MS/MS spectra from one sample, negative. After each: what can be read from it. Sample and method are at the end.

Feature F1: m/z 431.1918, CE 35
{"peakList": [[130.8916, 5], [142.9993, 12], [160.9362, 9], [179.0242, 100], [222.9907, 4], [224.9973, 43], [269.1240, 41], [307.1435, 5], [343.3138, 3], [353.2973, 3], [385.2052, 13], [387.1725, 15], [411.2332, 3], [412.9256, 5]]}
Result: Best ion formula, uncertain: C20H31O10-. A better scan would help confirm this. Some main peaks are unassigned, so the spectrum may be mixed. Retention time: 2314 s.

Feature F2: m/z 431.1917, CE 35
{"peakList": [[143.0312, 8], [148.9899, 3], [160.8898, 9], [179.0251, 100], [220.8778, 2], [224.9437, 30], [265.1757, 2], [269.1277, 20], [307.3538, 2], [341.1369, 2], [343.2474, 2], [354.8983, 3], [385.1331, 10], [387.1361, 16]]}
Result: Best ion formula, uncertain: C20H31O10-. A better scan would help confirm this. Some main peaks are unassigned, so the spectrum may be mixed. Retention time: 2316 s.

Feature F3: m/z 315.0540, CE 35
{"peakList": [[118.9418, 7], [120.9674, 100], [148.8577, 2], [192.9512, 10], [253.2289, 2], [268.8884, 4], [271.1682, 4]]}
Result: Reads as inorganic or metal-containing ion. Estimated probability 0.65. Retention time: 2317 s.

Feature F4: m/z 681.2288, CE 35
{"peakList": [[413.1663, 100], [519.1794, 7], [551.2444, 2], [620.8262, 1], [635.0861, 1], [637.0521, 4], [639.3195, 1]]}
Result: Ranked ion formulas (unconfirmed): C26H41N4O15S-, score 0.14; C34H37N2O13-, score 0.08. Retention time: 2321 s.

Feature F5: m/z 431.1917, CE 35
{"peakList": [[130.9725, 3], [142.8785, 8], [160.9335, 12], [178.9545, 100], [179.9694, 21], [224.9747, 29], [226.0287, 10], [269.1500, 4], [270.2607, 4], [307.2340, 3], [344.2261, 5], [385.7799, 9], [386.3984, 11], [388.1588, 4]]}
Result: Best ion formula, uncertain: C20H31O10-. A better scan would help confirm this. Some main peaks are unassigned, so the spectrum may be mixed. Retention time: 2322 s.

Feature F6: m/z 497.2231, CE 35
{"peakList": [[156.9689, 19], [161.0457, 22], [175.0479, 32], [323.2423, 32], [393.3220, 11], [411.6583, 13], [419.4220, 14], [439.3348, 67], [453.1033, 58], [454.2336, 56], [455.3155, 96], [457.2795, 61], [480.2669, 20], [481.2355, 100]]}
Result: Best ion formula, uncertain: C21H37O13-. Some main peaks are unassigned, so the spectrum may be mixed. Retention time: 2323 s.

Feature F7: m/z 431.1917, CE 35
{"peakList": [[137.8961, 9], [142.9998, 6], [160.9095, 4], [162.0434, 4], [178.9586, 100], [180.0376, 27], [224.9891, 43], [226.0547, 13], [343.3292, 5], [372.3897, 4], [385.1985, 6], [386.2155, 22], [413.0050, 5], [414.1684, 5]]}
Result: Best ion formula, uncertain: C20H31O10-. A better scan would help confirm this. Some main peaks are unassigned, so the spectrum may be mixed. Retention time: 2325 s.

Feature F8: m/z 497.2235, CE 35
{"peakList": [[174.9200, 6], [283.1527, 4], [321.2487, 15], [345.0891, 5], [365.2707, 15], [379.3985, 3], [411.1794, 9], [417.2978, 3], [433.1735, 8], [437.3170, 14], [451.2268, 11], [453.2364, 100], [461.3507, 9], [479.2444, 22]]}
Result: Best ion formula, uncertain: C21H37O13-. Retention time: 2338 s.

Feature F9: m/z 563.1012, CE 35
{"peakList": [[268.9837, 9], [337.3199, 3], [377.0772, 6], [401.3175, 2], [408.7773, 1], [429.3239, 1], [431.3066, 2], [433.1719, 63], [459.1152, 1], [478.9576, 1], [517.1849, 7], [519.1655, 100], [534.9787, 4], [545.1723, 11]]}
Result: Best ion formula, uncertain: C23H22F3O13-. This ion alone may not settle the call. Some main peaks are unassigned, so the spectrum may be mixed. Retention time: 2343 s.

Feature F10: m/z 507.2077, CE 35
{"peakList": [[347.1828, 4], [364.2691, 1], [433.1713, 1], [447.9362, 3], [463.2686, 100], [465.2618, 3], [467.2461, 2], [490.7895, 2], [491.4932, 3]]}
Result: Best ion formula, uncertain: C22H35O13-. A better scan would help confirm this. Some main peaks are unassigned, so the spectrum may be mixed. Retention time: 2346 s.

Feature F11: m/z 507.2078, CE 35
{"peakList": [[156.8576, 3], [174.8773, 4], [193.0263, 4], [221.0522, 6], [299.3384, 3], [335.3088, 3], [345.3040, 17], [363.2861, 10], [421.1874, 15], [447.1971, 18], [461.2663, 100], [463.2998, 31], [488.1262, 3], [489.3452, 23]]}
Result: Best ion formula, uncertain: C22H35O13-. A better scan would help confirm this. Some main peaks are unassigned, so the spectrum may be mixed. Retention time: 2350 s.

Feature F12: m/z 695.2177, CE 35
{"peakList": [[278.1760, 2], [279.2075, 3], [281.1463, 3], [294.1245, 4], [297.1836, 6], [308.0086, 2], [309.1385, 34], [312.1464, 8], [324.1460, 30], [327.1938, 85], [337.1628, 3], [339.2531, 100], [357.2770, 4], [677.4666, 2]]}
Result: Ranked ion formulas (unconfirmed): C26H40N4O16P-, score 0.10. Retention time: 2351 s.

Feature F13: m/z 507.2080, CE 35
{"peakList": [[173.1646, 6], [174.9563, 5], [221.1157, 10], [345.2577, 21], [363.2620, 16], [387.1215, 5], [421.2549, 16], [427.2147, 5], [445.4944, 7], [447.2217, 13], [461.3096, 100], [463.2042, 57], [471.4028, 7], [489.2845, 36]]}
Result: Best ion formula, uncertain: C22H35O13-. A better scan would help confirm this. Some main peaks are unassigned, so the spectrum may be mixed. Retention time: 2352 s.

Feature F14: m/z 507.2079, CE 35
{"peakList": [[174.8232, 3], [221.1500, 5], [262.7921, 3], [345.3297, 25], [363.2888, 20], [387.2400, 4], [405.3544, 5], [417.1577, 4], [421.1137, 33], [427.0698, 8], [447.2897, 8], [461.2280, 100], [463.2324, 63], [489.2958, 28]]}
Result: Best ion formula, uncertain: C22H35O13-. A better scan would help confirm this. Some main peaks are unassigned, so the spectrum may be mixed. Retention time: 2354 s.

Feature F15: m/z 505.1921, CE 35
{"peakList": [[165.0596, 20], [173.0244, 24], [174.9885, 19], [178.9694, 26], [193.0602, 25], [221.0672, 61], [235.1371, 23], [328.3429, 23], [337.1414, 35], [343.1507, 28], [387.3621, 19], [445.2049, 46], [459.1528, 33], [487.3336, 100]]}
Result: Best ion formula, uncertain: C22H33O13-. Some main peaks are unassigned, so the spectrum may be mixed. Retention time: 2357 s.

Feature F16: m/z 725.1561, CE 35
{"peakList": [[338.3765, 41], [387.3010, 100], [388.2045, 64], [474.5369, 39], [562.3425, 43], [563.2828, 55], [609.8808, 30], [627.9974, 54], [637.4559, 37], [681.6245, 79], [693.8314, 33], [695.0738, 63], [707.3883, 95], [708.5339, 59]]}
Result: Best ion formula, uncertain: C31H33O20-. A better scan would help confirm this. Some main peaks are unassigned, so the spectrum may be mixed. Retention time: 2359 s.

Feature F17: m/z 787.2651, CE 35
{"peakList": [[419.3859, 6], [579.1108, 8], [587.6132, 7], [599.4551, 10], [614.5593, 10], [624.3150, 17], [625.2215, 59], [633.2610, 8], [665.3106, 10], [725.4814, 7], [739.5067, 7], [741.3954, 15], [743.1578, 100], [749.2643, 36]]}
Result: Best ion formula, uncertain: C35H47O20-. Some main peaks are unassigned, so the spectrum may be mixed. Retention time: 2363 s.

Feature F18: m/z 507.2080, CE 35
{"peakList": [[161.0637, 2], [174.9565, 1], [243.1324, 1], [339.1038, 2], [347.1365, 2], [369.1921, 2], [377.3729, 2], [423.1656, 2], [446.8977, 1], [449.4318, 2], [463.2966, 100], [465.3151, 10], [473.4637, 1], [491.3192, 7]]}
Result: Best ion formula, uncertain: C22H35O13-. A better scan would help confirm this. Some main peaks are unassigned, so the spectrum may be mixed. Retention time: 2364 s.

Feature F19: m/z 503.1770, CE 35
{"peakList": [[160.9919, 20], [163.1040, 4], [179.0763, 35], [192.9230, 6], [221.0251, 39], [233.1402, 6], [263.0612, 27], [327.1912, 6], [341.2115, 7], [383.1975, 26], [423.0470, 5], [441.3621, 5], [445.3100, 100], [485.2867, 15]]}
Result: Best ion formula, uncertain: C22H31O13-. Some main peaks are unassigned, so the spectrum may be mixed. Retention time: 2376 s.

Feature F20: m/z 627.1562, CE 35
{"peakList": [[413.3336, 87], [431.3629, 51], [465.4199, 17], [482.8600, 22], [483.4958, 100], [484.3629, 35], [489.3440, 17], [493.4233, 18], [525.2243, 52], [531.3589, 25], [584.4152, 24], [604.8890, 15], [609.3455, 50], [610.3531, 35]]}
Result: Best ion formula, uncertain: C27H31O17-. Some main peaks are unassigned, so the spectrum may be mixed. Retention time: 2381 s.

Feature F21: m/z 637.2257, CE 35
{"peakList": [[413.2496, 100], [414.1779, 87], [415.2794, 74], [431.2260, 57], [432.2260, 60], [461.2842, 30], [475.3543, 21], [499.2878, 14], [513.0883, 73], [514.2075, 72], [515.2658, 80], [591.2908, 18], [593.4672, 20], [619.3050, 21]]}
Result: Ranked ion formulas (unconfirmed): C30H41N2O9S2-, score 0.12. Retention time: 2382 s.

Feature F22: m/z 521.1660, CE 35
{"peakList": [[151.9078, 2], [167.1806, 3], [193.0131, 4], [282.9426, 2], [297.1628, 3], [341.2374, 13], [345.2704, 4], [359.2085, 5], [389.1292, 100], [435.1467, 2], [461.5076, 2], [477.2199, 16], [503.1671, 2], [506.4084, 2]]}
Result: Best ion formula, uncertain: C25H29O12-. A better scan would help confirm this. Some main peaks are unassigned, so the spectrum may be mixed. Retention time: 2394 s.

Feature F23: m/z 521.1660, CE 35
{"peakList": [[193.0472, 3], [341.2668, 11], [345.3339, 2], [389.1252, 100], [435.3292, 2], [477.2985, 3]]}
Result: Best ion formula, uncertain: C25H29O12-. Estimated probability 0.77. Retention time: 2396 s.
Peak formulas, by exact mass: 389.1252 = C20H21O8-

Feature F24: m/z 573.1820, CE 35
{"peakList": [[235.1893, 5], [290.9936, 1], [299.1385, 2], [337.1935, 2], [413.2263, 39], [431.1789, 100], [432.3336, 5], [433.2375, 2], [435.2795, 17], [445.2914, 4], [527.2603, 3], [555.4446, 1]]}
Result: No annotation. Retention time: 2397 s.

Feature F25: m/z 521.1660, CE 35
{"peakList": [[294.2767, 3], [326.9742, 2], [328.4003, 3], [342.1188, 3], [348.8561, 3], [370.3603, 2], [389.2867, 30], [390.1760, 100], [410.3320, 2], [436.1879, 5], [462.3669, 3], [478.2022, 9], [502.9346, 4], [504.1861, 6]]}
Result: Best ion formula, uncertain: C25H29O12-. A better scan would help confirm this. Some main peaks are unassigned, so the spectrum may be mixed. Retention time: 2398 s.

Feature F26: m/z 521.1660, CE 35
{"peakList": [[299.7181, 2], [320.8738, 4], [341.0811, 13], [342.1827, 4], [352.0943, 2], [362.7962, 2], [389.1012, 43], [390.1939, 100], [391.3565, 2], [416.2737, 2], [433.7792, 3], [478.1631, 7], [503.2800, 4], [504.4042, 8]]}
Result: Best ion formula, uncertain: C25H29O12-. A better scan would help confirm this. Some main peaks are unassigned, so the spectrum may be mixed. Retention time: 2400 s.

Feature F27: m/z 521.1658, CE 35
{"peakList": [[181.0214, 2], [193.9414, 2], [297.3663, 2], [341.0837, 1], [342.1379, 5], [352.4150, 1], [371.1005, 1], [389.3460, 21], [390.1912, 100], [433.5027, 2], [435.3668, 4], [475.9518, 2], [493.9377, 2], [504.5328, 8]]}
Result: Best ion formula, uncertain: C25H29O12-. A better scan would help confirm this. Some main peaks are unassigned, so the spectrum may be mixed. Retention time: 2402 s.

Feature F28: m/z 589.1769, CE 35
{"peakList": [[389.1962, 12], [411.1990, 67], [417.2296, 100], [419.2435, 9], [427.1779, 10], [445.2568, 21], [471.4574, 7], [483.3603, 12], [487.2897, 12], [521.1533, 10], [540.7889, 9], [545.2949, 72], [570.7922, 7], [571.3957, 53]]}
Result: Best ion formula, uncertain: C25H33O16-. Retention time: 2404 s.

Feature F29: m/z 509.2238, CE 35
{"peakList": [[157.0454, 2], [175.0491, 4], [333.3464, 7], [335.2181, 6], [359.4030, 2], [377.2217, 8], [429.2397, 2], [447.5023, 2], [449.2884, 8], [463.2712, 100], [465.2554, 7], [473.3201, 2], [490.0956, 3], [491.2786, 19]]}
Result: Best ion formula, uncertain: C22H37O13-. This ion alone may not settle the call. Some main peaks are unassigned, so the spectrum may be mixed. Retention time: 2408 s.

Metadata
Listed for the study as a whole: Petroselinum crispum, blank sample
MS platform: LTQ-FT (Thermo Fisher Scientific)
Sample: cultivar: Paramount; tissue: root; organism: Petroselinum crispum; treatment: cultivation shelf grown, 15N labeled
Dataset: LC-MS analysis of parsley
